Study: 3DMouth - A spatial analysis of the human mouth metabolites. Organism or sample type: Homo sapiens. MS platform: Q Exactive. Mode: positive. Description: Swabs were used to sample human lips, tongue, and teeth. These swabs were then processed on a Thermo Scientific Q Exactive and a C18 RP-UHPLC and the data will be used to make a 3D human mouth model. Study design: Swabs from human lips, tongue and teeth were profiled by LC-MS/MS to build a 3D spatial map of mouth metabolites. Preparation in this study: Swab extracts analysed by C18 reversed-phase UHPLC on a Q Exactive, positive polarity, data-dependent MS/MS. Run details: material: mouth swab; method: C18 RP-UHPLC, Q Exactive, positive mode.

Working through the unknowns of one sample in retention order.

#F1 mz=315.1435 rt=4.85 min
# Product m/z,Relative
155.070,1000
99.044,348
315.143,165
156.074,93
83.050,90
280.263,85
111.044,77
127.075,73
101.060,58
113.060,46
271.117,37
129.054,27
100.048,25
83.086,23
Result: Formula candidates: C15H23O7+ (80% of fragment height). If right, neutral C15H22O7, [M+H]+. If C15H23O7+: fragment formulas: 127.075 C7H11O2+, 113.060 C6H9O2+, 111.044 C6H7O2+, 101.060 C5H9O2+, 99.044 C5H7O2+, 83.050 C5H7O+.

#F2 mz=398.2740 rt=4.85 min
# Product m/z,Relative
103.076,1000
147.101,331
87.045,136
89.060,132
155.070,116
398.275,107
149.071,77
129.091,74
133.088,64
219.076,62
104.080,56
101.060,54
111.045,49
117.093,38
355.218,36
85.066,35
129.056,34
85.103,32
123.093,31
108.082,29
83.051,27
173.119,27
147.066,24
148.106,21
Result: [M+NH4]+ of C18H36O8; best candidate, uncertain: C=CCOCCOCCOCCOCCOCCOCCOCCOC. A better scan would help confirm this. Confidence 0.59.
Chance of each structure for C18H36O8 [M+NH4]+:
  C=CCOCCOCCOCCOCCOCCOCCOCCOC 59%
  none of these 41%
Peak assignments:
  87.045 C4H7O2+
  89.060 C4H9O2+
  101.060 C5H9O2+
  103.076 C5H11O2+
  111.045 C6H7O2+
  129.091 C7H13O2+
  147.101 C7H15O3+
  398.275 C18H40NO8+ (precursor)

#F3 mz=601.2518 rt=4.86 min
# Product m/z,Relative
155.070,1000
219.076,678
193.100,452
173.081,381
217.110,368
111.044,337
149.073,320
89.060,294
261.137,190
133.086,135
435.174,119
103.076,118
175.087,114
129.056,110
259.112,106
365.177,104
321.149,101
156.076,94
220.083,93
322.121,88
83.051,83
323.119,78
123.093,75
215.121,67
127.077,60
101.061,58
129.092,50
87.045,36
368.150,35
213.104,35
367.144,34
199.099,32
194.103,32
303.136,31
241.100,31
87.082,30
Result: Low-mass fragments fit 123.093 C7H11N2+, 89.060 C4H9O2+. Commonly read as 89.060 (polyethylene glycol unit), though other structures fit.

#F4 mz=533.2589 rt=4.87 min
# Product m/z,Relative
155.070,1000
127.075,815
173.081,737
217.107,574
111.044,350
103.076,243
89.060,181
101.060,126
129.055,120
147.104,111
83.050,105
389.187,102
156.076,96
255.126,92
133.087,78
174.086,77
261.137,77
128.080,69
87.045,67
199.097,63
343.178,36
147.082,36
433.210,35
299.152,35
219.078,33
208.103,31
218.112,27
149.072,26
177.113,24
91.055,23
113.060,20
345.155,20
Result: Low-mass fragments fit 89.060 C4H9O2+, 87.045 C4H7O2+. Commonly read as 89.060 (polyethylene glycol unit), though other structures fit.

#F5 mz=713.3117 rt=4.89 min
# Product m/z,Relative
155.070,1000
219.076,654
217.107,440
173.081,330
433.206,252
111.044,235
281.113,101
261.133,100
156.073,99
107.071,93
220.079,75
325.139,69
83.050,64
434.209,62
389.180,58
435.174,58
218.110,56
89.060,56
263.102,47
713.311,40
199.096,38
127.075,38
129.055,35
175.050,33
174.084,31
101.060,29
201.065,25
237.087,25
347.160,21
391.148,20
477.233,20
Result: Low-mass fragments fit 107.071 C4H11O3+, 89.060 C4H9O2+.

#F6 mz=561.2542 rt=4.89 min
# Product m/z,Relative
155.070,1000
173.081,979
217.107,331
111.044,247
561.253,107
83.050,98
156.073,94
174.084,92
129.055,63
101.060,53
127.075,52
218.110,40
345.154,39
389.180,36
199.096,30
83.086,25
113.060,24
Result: Best ion formula, uncertain: C26H41O13+. This ion alone may not settle the call. Confidence 0.52.
Peak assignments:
  83.050 C5H7O+
  101.060 C5H9O2+
  111.044 C6H7O2+
  127.075 C7H11O2+
  129.055 C6H9O3+
  173.081 C8H13O4+
  217.107 C10H17O5+
  561.253 C26H41O13+ (precursor)

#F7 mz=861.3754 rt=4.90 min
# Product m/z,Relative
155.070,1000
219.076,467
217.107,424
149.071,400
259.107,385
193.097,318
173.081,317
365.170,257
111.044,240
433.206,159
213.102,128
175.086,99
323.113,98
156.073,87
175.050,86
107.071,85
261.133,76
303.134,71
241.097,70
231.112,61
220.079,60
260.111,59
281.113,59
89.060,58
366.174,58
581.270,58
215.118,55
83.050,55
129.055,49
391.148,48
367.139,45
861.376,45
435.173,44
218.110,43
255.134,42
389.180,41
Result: Low-mass fragments fit 107.071 C4H11O3+, 89.060 C4H9O2+.

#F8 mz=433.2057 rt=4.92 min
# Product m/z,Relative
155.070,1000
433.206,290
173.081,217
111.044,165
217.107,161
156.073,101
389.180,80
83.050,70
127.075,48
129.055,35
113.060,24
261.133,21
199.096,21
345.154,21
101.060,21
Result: [M+H]+ of C20H32O10; best candidate, uncertain: 1,4,7,14,17,20-hexaoxacyclohexacosane-8,13,21,26-tetrone, O=C1CCCCC(=O)OCCOCCOC(=O)CCCCC(=O)OCCOCCO1. Confidence 0.67.
Chance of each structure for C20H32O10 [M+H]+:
  1,4,7,14,17,20-hexaoxacyclohexacosane-8,13,21,26-tetrone, O=C1CCCCC(=O)OCCOCCOC(=O)CCCCC(=O)OCCOCCO1 67%
  none of these 33%
Peak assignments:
  83.050 C5H7O+
  111.044 C6H7O2+
  127.075 C7H11O2+
  173.081 C8H13O4+
  217.107 C10H17O5+
  389.180 C18H29O9+ loss of C2H4O
  433.206 C20H33O10+ (precursor)

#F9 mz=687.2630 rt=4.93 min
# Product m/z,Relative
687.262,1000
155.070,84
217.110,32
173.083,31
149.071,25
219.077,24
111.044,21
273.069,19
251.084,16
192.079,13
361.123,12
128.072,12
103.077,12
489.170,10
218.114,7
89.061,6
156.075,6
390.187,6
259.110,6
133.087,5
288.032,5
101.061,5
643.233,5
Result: Ion C30H48KO15+, likely [M+K]+ of C30H48O15; structure open. This ion alone may not settle the call. Confidence 0.85.
Peak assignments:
  89.061 C4H9O2+
  101.061 C5H9O2+
  103.077 C5H11O2+
  111.044 C6H7O2+
  173.083 C8H13O4+
  217.110 C10H17O5+
  219.077 C11H16KO2+
  489.170 C20H34KO11+
  643.233 C28H44KO14+ loss of C2H4O
  687.262 C30H48KO15+ (precursor)

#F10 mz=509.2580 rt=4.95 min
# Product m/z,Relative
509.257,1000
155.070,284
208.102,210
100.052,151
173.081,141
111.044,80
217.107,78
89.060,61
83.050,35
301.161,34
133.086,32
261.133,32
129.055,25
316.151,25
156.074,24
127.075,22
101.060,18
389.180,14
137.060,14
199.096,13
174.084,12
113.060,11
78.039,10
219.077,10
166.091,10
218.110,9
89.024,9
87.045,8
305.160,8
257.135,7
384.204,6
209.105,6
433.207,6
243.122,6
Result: Best ion formula, uncertain: C23H41O12+. Confidence 0.56.
Peak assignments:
  83.050 C5H7O+
  89.060 C4H9O2+
  101.060 C5H9O2+
  111.044 C6H7O2+
  127.075 C7H11O2+
  129.055 C6H9O3+
  137.060 C8H9O2+
  173.081 C8H13O4+
  199.096 C10H15O4+
  217.107 C10H17O5+
  261.133 C12H21O6+
  389.180 C18H29O9+
  509.257 C23H41O12+ (precursor)

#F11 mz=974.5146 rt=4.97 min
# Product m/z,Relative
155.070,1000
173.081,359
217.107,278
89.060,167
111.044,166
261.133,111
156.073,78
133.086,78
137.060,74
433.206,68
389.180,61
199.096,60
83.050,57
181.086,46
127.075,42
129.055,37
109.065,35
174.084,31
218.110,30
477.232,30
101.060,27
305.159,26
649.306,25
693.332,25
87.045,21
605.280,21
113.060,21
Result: Best ion formula, uncertain: C44H80NO22+. Confidence 0.85.
Peak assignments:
  83.050 C5H7O+
  89.060 C4H9O2+
  111.044 C6H7O2+
  127.075 C7H11O2+
  137.060 C8H9O2+
  173.081 C8H13O4+
  181.086 C10H13O3+
  199.096 C10H15O4+
  217.107 C10H17O5+
  261.133 C12H21O6+

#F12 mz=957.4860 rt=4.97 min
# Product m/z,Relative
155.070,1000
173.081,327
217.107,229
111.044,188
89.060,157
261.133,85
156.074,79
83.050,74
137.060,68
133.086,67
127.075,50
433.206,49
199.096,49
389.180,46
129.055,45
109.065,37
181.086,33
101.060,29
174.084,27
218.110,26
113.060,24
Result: Best ion formula, uncertain: C44H77O22+. This ion alone may not settle the call. Confidence 0.67.
Peak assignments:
  83.050 C5H7O+
  89.060 C4H9O2+
  111.044 C6H7O2+
  127.075 C7H11O2+
  129.055 C6H9O3+
  137.060 C8H9O2+
  173.081 C8H13O4+
  199.096 C10H15O4+
  217.107 C10H17O5+
  261.133 C12H21O6+

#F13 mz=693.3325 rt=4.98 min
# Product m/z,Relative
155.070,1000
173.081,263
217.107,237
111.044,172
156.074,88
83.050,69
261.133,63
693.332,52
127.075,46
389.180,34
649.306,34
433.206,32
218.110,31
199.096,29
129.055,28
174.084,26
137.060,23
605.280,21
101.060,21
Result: Ion C32H53O16+, likely [M+H]+ of C32H52O16; structure open. Confidence 0.77.
Peak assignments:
  83.050 C5H7O+
  111.044 C6H7O2+
  127.075 C7H11O2+
  173.081 C8H13O4+
  217.107 C10H17O5+
  261.133 C12H21O6+
  693.332 C32H53O16+ (precursor)

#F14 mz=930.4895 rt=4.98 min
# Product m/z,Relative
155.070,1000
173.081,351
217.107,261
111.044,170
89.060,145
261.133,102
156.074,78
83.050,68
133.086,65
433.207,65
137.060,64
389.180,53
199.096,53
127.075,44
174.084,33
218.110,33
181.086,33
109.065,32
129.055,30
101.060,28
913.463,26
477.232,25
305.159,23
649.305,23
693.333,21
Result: Best ion formula, uncertain: C42H76NO21+. Confidence 0.58.
Peak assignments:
  83.050 C5H7O+
  89.060 C4H9O2+
  111.044 C6H7O2+
  127.075 C7H11O2+
  137.060 C8H9O2+
  173.081 C8H13O4+
  199.096 C10H15O4+
  217.107 C10H17O5+
  261.133 C12H21O6+

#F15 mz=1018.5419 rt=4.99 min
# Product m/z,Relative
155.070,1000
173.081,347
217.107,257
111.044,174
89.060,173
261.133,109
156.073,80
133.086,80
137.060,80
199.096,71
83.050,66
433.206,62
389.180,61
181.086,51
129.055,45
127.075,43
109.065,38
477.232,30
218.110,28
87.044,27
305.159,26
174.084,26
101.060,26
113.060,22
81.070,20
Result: Best ion formula, uncertain: C46H84NO23+. Confidence 0.58.
Peak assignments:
  83.050 C5H7O+
  89.060 C4H9O2+
  111.044 C6H7O2+
  127.075 C7H11O2+
  129.055 C6H9O3+
  137.060 C8H9O2+
  173.081 C8H13O4+
  181.086 C10H13O3+
  199.096 C10H15O4+
  217.107 C10H17O5+
  261.133 C12H21O6+

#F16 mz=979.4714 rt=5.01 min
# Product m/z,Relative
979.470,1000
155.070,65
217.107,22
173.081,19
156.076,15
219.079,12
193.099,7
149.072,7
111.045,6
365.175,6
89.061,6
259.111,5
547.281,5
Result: Best ion formula, uncertain: C44H76NaO22+. This ion alone may not settle the call. Confidence 0.81.
Peak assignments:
  89.061 C4H9O2+
  111.045 C6H7O2+
  979.470 C44H76NaO22+ (precursor)
